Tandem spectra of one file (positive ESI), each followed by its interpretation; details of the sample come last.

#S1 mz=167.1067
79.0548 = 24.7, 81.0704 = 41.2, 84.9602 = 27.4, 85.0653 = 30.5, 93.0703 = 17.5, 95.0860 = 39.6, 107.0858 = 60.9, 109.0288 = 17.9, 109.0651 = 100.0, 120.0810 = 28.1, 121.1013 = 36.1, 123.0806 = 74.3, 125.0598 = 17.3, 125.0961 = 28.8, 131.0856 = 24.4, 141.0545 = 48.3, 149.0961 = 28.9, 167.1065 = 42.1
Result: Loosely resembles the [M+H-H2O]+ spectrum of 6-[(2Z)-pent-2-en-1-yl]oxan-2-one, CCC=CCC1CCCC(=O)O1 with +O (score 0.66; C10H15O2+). Ranked ion formulas (unconfirmed): C10H15O2+ 0.89. Under C10H15O2+: peaks explained: 149.0961 C10H13O+, 131.0856 C10H11+, 125.0961 C8H13O+, 125.0598 C7H9O2+, 123.0806 C8H11O+, 121.1013 C9H13+, 109.0651 C7H9O+, 109.0288 C6H5O2+, 107.0858 C8H11+, 95.0860 C7H11+, 93.0703 C7H9+, 85.0653 C5H9O+, 81.0704 C6H9+, 79.0548 C6H7+. Losses from the precursor: H2O to 149.0961, C2H2O to 125.0961, CH2O2 to 121.1013, C2H4O2 to 107.0858. Elutes at 89 s.

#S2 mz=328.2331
84.0458 = 6.4, 84.0814 = 10.2, 86.0979 = 19.8, 89.0602 = 77.6 "C4H9O2+", 90.0635 = 4.7, 106.0503 = 9.6, 110.0729 = 6.1, 116.0710 = 6.4, 120.0826 = 4.0, 129.1040 = 11.8, 133.0860 = 65.0 "C6H13O3+", 134.0894 = 4.6, 177.1120 = 23.2 "C8H17O4+", 195.1232 = 5.6 "C8H19O5+", 197.1288 = 8.4, 239.1526 = 5.7, 283.1748 = 100.0 "C12H27O7+ (C2H7N lost)", 284.1779 = 17.2
Result: Likely formula C14H30O7 ([M+NH4]+, ion C14H34NO7+). Class: Organooxygen compounds. Elutes at 88 s.
Structure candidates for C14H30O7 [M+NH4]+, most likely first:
12% CCOCCOCCOCCOCCOCCOCCO
3% CCC(O)COCCOCCOCCOCCOCCO
85% none of these

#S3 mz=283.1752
86.0970 = 3.5, 87.0446 = 2.3, 89.0602 = 100.0 "C4H9O2+", 90.0635 = 5.4, 99.0444 = 2.4, 107.0707 = 2.5, 133.0860 = 47.0 "C6H13O3+", 134.0891 = 3.7, 142.1226 = 3.4, 152.0568 = 5.9, 177.1122 = 9.7 "C8H17O4+", 225.1103 = 2.4, 239.0585 = 3.3, 239.1487 = 3.3, 253.0851 = 2.5, 257.0695 = 4.3, 265.1406 = 7.7, 283.1748 = 4.9 "C12H27O7+ precursor"
Result: [M+H]+ of C12H26O7, probably Hexaethylene glycol, OCCOCCOCCOCCOCCOCCO. Elutes at 92 s.
Structure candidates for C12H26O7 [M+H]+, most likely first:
86% Hexaethylene glycol, OCCOCCOCCOCCOCCOCCO
14% none of these

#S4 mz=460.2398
84.0449 = 17.3 "C4H6NO+", 84.0814 = 18.2 "C5H10N+", 86.0969 = 75.7 "C5H12N+", 115.0868 = 32.5 "C5H11N2O+", 129.1024 = 29.3 "C6H13N2O+", 132.1019 = 21.7 "C6H14NO2+", 143.0815 = 48.6 "C6H11N2O2+", 159.0789 = 30.8 "C9H9N3+•", 173.1314 = 23.3, 187.0715 = 28.5 "C7H11N2O4+", 201.1246 = 13.2, 203.1068 = 16.0 "C13H15O2+", 203.1420 = 15.7 "C12H17N3+•", 229.1233 = 15.5 "C15H17O2+", 247.1322 = 36.9 "C15H19O3+", 258.1084 = 60.4 "C10H16N3O5+", 265.1431 = 100.0 "C15H21O4+", 329.1449 = 15.6 "C13H21N4O6+"
Result: Tentative composition C19H34N5O8+. This spectrum alone may not be enough to confirm it. Elutes at 95 s.

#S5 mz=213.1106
81.0341 = 28.6 "C5H5O+", 93.0703 = 16.5 "C7H9+", 95.0496 = 24.0 "C6H7O+", 99.0443 = 20.4 "C5H7O2+", 107.0859 = 47.3 "C8H11+", 109.0651 = 33.3 "C7H9O+", 111.0807 = 25.9 "C7H11O+", 123.0807 = 23.8 "C8H11O+ (CH7NaO3 lost)", 131.0858 = 19.3, 135.0804 = 22.0 "C9H11O+ (H7NaO3 lost)", 149.0961 = 32.2, 151.0754 = 59.2, 153.0909 = 50.4 "C9H13O2+ (H5NaO2 lost)", 167.0698 = 16.0, 169.0859 = 100.0, 177.0909 = 34.1, 195.1014 = 92.2, 213.1094 = 62.2 "C9H18NaO4+ precursor"
Result: Tentative composition C9H18NaO4+. This spectrum alone may not be enough to confirm it. Elutes at 82 s.

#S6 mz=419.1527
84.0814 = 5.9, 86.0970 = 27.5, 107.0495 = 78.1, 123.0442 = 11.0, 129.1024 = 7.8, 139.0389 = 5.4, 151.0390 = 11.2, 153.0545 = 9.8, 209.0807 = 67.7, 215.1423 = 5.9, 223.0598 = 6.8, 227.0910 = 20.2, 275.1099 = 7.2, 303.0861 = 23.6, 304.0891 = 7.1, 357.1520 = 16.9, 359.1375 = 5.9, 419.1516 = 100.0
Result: By mass alone: 129.1024 C6H13N2O+, 123.0442 C7H7O2+, 107.0495 C7H7O+, 86.0970 C5H12N+, 84.0814 C5H10N+. Commonly read as 86.0970 (leucine or isoleucine immonium), though other structures fit. Elutes at 99 s.

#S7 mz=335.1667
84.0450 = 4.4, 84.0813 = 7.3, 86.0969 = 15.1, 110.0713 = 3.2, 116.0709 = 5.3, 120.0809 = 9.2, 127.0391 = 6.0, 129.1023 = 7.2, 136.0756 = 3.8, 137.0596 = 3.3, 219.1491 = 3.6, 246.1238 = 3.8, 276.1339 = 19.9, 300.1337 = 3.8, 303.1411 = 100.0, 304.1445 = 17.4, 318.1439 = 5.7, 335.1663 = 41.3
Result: Losses from the precursor: CH4O to 303.1411. By mass alone: 129.1023 C6H13N2O+, 127.0391 C6H7O3+, 120.0809 C8H10N+, 116.0709 C5H10NO2+, 86.0969 C5H12N+, 84.0813 C5H10N+. Commonly read as 86.0969 (leucine or isoleucine immonium), though other structures fit. Elutes at 101 s.

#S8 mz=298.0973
84.0449 = 1.8, 84.0813 = 2.8, 86.0970 = 15.3 "C5H12N+", 87.0446 = 4.7 "C4H7O2+", 88.0399 = 4.1 "C3H6NO2+", 89.0603 = 3.2, 97.0289 = 2.5, 99.0443 = 1.7, 110.0716 = 9.1 "C5H8N3+", 120.0810 = 1.8, 129.1024 = 1.6, 136.0618 = 100.0 "C5H6N5+", 137.0650 = 4.6, 145.0318 = 2.9, 163.0424 = 2.4, 187.1072 = 3.2, 281.1336 = 2.1, 298.0963 = 4.7 "C11H16N5O3S+ precursor"
Result: Tentatively 5'-methylthioadenosine, CSCC1OC(n2cnc3c(N)ncnc32)C(O)C1O or a related isomer (C11H15N5O3S, [M+H]+). This scan alone may not settle the call. Elutes at 81 s.
Structure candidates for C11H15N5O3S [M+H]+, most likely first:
24% 5'-methylthioadenosine, CSCC1OC(n2cnc3c(N)ncnc32)C(O)C1O
76% none of these

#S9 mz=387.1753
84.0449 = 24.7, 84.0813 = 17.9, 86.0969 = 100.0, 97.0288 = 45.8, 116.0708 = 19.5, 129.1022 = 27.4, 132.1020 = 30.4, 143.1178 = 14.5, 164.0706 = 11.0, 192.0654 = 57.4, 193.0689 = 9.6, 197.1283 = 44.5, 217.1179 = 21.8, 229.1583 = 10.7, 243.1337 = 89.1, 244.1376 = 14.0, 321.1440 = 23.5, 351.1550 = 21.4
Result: Ranked ion formulas (unconfirmed): C17H27N2O8+ 0.30. Losses from the precursor: 2 H2O to 351.1550. By mass alone: 132.1020 C6H14NO2+, 129.1022 C6H13N2O+, 116.0708 C5H10NO2+, 97.0288 C5H5O2+, 86.0969 C5H12N+, 84.0813 C5H10N+, 84.0449 C4H6NO+. Commonly read as 86.0969 (leucine or isoleucine immonium), 84.0813 (lysine or pipecolate immonium), 84.0449 (glutamate or glutamine fragment), though other structures fit. Elutes at 95 s.

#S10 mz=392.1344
84.0813 = 6.8, 86.0969 = 12.7, 120.0807 = 7.0, 123.0442 = 18.5 "C7H7O2+", 129.1023 = 20.4, 139.0389 = 10.9 "C7H7O3+", 147.0439 = 8.5 "C9H7O2+", 149.0232 = 49.7 "C8H5O3+", 150.0266 = 7.9, 151.0389 = 66.9 "C8H7O3+", 152.0423 = 7.1, 165.0544 = 9.0 "C9H9O3+", 181.0492 = 8.2 "C9H9O4+", 193.0492 = 6.7 "C10H9O4+", 202.0820 = 11.7, 215.1388 = 14.1, 303.0859 = 100.0 "C16H15O6+ (C3H7NO2 lost)", 304.0894 = 22.3
Result: Likely formula C19H18O8 ([M+NH4]+, ion C19H22NO8+). Elutes at 93 s.

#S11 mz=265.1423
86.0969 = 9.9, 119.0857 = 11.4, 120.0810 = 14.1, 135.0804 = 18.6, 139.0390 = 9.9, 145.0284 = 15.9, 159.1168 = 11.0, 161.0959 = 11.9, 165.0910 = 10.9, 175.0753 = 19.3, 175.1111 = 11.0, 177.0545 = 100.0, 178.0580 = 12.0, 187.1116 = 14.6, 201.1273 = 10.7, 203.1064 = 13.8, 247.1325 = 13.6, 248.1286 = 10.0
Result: Ranked ion formulas (unconfirmed): C15H21O4+ 0.63. Under C15H21O4+: fragments: 247.1325 C15H19O3+, 203.1064 C13H15O2+, 201.1273 C14H17O+, 187.1116 C13H15O+, 177.0545 C10H9O3+, 175.1111 C12H15O+, 175.0753 C11H11O2+, 165.0910 C10H13O2+, 161.0959 C11H13O+, 159.1168 C12H15+, 145.0284 C9H5O2+, 139.0390 C7H7O3+, 135.0804 C9H11O+, 119.0857 C9H11+. Losses from the precursor: H2O to 247.1325, CH2O2 + H2O to 201.1273, C6H10O4 to 119.0857. Elutes at 96 s.

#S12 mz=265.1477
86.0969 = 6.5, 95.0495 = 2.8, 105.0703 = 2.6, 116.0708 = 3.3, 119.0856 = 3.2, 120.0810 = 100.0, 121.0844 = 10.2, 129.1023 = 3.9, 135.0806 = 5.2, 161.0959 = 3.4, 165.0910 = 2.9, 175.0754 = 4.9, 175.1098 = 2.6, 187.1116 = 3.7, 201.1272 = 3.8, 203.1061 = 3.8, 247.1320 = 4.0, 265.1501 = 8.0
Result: By mass alone: 120.0810 C8H10N+, 86.0969 C5H12N+. Commonly read as 120.0810 (phenylalanine immonium), though other structures fit. Elutes at 91 s.

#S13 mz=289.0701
95.0495 = 1.9, 111.0443 = 1.3, 119.0493 = 2.0, 123.0441 = 55.4 "C7H7O2+", 127.0390 = 1.4, 129.1023 = 1.7, 135.0440 = 1.4, 139.0388 = 100.0 "C7H7O3+", 147.0439 = 17.4 "C9H7O2+", 151.0389 = 3.5, 161.0595 = 4.5 "C10H9O2+", 163.0388 = 3.4, 165.0545 = 18.0 "C9H9O3+", 169.0493 = 2.0, 179.0701 = 3.0, 207.0650 = 9.2 "C11H11O4+ (C4H2O2 lost)", 249.0753 = 1.6, 273.0750 = 1.6
Result: Likely formula C15H12O6 ([M+H]+, ion C15H13O6+). Elutes at 100 s.
Structure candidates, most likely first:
18% O=C1C=CC(C2Oc3cc(O)cc(O)c3CC2O)=CC1=O as [M+H]+
5% Epigallocatechin, Oc1cc(O)c2c(c1)OC(c1cc(O)c(O)c(O)c1)C(O)C2 as [M+H-H2O]+
3% Oc1ccc2c(c1)OC1c3c(O)cc(O)cc3OC2C1O as [M+H]+
74% none of these

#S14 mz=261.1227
84.0449 = 9.4 "C4H6NO+", 84.0813 = 19.8 "C5H10N+", 86.0970 = 29.5 "C5H12N+", 95.0496 = 15.0 "C6H7O+", 98.0605 = 18.2 "C5H8NO+", 104.0532 = 10.5, 107.0495 = 26.8 "C7H7O+", 129.1023 = 10.4 "C6H13N2O+", 132.1020 = 16.1, 136.0757 = 93.5 "C8H10NO+", 137.0792 = 8.7, 146.0600 = 9.0 "C9H8NO+", 151.0753 = 8.3 "C9H11O2+", 155.0814 = 14.6 "C7H11N2O2+", 188.0705 = 14.7 "C11H10NO2+ (C3H7NO lost)", 197.1283 = 12.2, 233.1281 = 10.4 "C13H17N2O2+ (CO lost)", 261.1232 = 100.0 "C14H17N2O3+ precursor"
Result: Tentatively cyclo(tyrosyl-prolyl), O=C1NC(Cc2ccc(O)cc2)C(=O)N2CCCC12 or a related isomer (C14H16N2O3, [M+H]+). Elutes at 86 s.
Structure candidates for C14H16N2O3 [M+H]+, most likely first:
62% cyclo(tyrosyl-prolyl), O=C1NC(Cc2ccc(O)cc2)C(=O)N2CCCC12
7% O=C1NC2CCCN(C2=O)C1Cc1ccc(O)cc1
31% none of these

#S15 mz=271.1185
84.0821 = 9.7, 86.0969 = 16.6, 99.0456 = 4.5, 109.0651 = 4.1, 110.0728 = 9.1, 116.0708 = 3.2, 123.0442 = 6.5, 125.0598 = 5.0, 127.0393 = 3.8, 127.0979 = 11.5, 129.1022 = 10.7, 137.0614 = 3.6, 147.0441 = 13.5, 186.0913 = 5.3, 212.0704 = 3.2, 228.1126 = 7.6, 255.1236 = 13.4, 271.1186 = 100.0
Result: Ranked ion formulas (unconfirmed): C14H15N4O2+ 0.20. Losses from the precursor: HNCO to 228.1126, C6H10O4 to 125.0598, C6H10O5 to 109.0651. By mass alone: 129.1022 C6H13N2O+, 127.0979 C5H11N4+, 127.0393 C6H7O3+, 125.0598 C7H9O2+, 123.0442 C7H7O2+, 116.0708 C5H10NO2+, 109.0651 C7H9O+, 86.0969 C5H12N+. Commonly read as 86.0969 (leucine or isoleucine immonium), though other structures fit. Elutes at 93 s.

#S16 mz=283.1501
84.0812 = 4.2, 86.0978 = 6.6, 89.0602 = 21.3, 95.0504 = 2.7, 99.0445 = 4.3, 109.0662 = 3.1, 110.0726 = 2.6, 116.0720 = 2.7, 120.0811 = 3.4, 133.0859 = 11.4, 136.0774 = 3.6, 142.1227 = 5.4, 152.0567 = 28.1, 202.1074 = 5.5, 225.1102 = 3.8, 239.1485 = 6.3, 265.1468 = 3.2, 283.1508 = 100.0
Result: By mass alone: 133.0859 C6H13O3+, 99.0445 C5H7O2+, 89.0602 C4H9O2+, 84.0812 C5H10N+. Commonly read as 133.0859 (polyethylene glycol unit), 89.0602 (polyethylene glycol unit), 84.0812 (lysine or pipecolate immonium), though other structures fit. Elutes at 82 s.

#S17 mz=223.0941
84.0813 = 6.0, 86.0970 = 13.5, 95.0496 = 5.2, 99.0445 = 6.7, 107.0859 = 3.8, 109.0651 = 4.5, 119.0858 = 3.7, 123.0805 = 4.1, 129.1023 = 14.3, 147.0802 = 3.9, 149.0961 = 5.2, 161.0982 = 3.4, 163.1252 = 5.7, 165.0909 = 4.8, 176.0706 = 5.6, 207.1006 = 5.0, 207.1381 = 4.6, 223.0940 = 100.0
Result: By mass alone: 129.1023 C6H13N2O+, 123.0805 C8H11O+, 109.0651 C7H9O+, 107.0859 C8H11+, 99.0445 C5H7O2+, 95.0496 C6H7O+, 86.0970 C5H12N+, 84.0813 C5H10N+. Commonly read as 86.0970 (leucine or isoleucine immonium), 84.0813 (lysine or pipecolate immonium), though other structures fit. Elutes at 98 s.

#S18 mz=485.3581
84.0457 = 3.6, 84.0813 = 8.9 "C5H10N+", 85.0289 = 6.9 "C4H5O2+", 86.0969 = 9.3 "C5H12N+", 102.0562 = 2.4, 102.0917 = 100.0 "C5H12NO+", 103.0951 = 5.7, 123.1170 = 8.8 "C9H15+", 127.0395 = 3.7, 128.1069 = 6.2 "C7H14NO+", 129.0674 = 2.5, 129.1023 = 5.4 "C6H13N2O+", 145.0496 = 4.6 "C6H9O4+", 184.1721 = 5.5, 229.1544 = 7.1 "C11H21N2O3+", 245.1137 = 4.8 "C10H17N2O5+", 302.1952 = 13.5 "C15H28NO5+", 485.3578 = 73.9 "C26H49N2O6+ precursor"
Result: Tentatively CC1(C)CC(OC(=O)CCC(=O)OC2CC(C)(C)N(CCO)C(C)(C)C2)CC(C)(C)N1CCO (C26H48N2O6, [M+H]+). Elutes at 87 s.
Structure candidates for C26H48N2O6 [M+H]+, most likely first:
70% CC1(C)CC(OC(=O)CCC(=O)OC2CC(C)(C)N(CCO)C(C)(C)C2)CC(C)(C)N1CCO
4% CCON1C(C)(C)CC(OC(=O)CCC(=O)OC2CC(C)(C)N(OCC)C(C)(C)C2)CC1(C)C
26% none of these

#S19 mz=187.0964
79.0548 = 11.2 "C6H7+", 81.0704 = 22.6 "C6H9+", 95.0860 = 33.2 "C7H11+ (C2H4O4 lost)", 105.0703 = 12.2 "C8H9+ (CH6O4 lost)", 109.0651 = 12.1 "C7H9O+ (C2H6O3 lost)", 115.0392 = 29.9 "C5H7O3+ (C4H8O lost)", 118.0653 = 8.8, 123.0806 = 100.0 "C8H11O+ (CH2O2 + H2O lost)", 124.0839 = 11.6, 129.0912 = 20.5 "C7H13O2+ (C2H2O2 lost)", 141.0909 = 14.2 "C8H13O2+ (CH2O2 lost)", 144.0806 = 9.5, 146.0600 = 49.4, 151.0753 = 35.1 "C9H11O2+ (2 H2O lost)", 155.0338 = 8.4, 169.0860 = 20.8 "C9H13O3+ (H2O lost)", 170.0629 = 8.3, 187.0970 = 9.7 "C9H15O4+ precursor"
Result: Likely formula C9H14O4 ([M+H]+, ion C9H15O4+). Elutes at 91 s.

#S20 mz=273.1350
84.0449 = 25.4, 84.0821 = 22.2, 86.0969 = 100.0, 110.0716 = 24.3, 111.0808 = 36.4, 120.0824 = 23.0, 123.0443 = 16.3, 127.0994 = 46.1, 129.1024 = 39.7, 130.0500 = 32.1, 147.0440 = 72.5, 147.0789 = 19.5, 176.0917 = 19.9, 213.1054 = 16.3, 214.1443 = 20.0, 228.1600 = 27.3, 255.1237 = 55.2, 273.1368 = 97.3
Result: Ranked ion formulas (unconfirmed): C14H17N4O2+ 0.81. Top candidate: [M+H]+ of C14H16N4O2. Under C14H17N4O2+: main product ions: 255.1237 C14H15N4O+, 147.0440 C9H7O2+, 129.1024 C6H13N2O+, 123.0443 C7H7O2+, 111.0808 C7H11O+, 110.0716 C5H8N3+, 86.0969 C5H12N+, 84.0449 C4H6NO+. Losses from the precursor: H2O to 255.1237. Elutes at 92 s.

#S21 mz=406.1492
86.0605 = 3.3, 86.0969 = 9.4 "C5H12N+", 87.0446 = 7.6 "C4H7O2+", 104.0710 = 31.3 "C4H10NO2+", 110.0717 = 3.5, 123.0442 = 14.0 "C7H7O2+", 139.0389 = 9.4 "C7H7O3+", 147.0441 = 6.3 "C9H7O2+", 151.0389 = 53.8 "C8H7O3+", 152.0423 = 5.4, 163.0389 = 3.6, 165.0546 = 5.8 "C9H9O3+", 181.0494 = 6.1 "C9H9O4+", 193.0495 = 5.2 "C10H9O4+", 285.0754 = 4.2 "C16H13O5+", 303.0860 = 100.0 "C16H15O6+", 304.0894 = 22.9, 347.1672 = 21.8
Result: Likely formula C20H23NO8 ([M+H]+, ion C20H24NO8+). Elutes at 100 s.
Structure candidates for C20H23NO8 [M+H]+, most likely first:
14% O=C(O)CCCNCc1c(O)cc(O)c2c1OC(c1ccc(O)c(O)c1)C(O)C2 (in silico)
86% none of these

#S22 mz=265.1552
84.0449 = 3.9, 84.0812 = 4.9 "C5H10N+", 86.0970 = 9.3 "C5H12N+", 95.0497 = 2.5, 97.0288 = 1.8, 99.0446 = 3.0, 109.0653 = 1.9, 115.0391 = 1.7, 116.0706 = 2.9, 118.0865 = 3.1, 120.0810 = 100.0 "C8H10N+", 121.0843 = 10.8, 129.1023 = 8.9 "C6H13N2O+", 135.0804 = 1.7, 173.1286 = 2.3, 209.0773 = 2.0, 219.1496 = 2.6, 265.1558 = 9.2 "C14H21N2O3+ precursor"
Result: Likely Phenylalanylvaline, CC(C)C(NC(=O)C(N)Cc1ccccc1)C(=O)O or a close isomer (C14H20N2O3, [M+H]+). Elutes at 85 s.
Structure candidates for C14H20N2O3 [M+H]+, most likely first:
84% Phenylalanylvaline, CC(C)C(NC(=O)C(N)Cc1ccccc1)C(=O)O
16% none of these

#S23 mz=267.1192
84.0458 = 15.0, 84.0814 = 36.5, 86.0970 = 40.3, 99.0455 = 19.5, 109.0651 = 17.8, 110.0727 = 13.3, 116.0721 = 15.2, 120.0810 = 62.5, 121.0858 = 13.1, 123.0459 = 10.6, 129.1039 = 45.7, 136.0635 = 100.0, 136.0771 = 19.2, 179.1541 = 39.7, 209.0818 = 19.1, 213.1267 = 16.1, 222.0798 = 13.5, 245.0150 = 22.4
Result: By mass alone: 109.0651 C7H9O+. Elutes at 81 s.

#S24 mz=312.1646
84.0813 = 7.4, 85.0290 = 100.0 "C4H5O2+", 86.0978 = 19.7, 87.0809 = 10.8 "C5H11O+", 89.0602 = 7.2 "C4H9O2+", 91.0394 = 10.0 "C3H7O3+", 97.0288 = 26.6 "C5H5O2+", 99.0455 = 6.9, 103.0405 = 11.2, 109.0288 = 9.8 "C6H5O2+", 110.0716 = 12.9, 116.0708 = 10.7, 127.0391 = 37.9 "C6H7O3+", 129.1024 = 6.9, 133.0859 = 9.7 "C6H13O3+", 145.0495 = 61.9 "C6H9O4+", 151.0390 = 41.4 "C8H7O3+", 163.0600 = 10.6 "C6H11O5+"
Result: Likely formula C12H22O8 ([M+NH4]+, ion C12H26NO8+). This scan alone may not settle the call. Elutes at 96 s.

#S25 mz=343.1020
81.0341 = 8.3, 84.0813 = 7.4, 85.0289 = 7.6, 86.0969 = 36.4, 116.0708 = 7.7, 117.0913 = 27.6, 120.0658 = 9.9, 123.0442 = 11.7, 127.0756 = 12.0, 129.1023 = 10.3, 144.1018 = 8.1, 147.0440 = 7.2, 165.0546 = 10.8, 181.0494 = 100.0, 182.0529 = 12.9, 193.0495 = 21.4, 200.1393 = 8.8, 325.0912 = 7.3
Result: Losses from the precursor: C6H10O5 to 181.0494. By mass alone: 129.1023 C6H13N2O+, 127.0756 C7H11O2+, 123.0442 C7H7O2+, 120.0658 C4H10NO3+, 117.0913 C6H13O2+, 116.0708 C5H10NO2+, 86.0969 C5H12N+, 85.0289 C4H5O2+, 84.0813 C5H10N+, 81.0341 C5H5O+. Commonly read as 86.0969 (leucine or isoleucine immonium), though other structures fit. Elutes at 97 s.

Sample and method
Listed for the study as a whole: Homo sapiens, environmental samples
MS platform: Orbitrap (Q-Exactive)
Preparation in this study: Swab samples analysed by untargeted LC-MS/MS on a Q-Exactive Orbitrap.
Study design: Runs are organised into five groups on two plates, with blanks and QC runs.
Sample metadata: material: swab
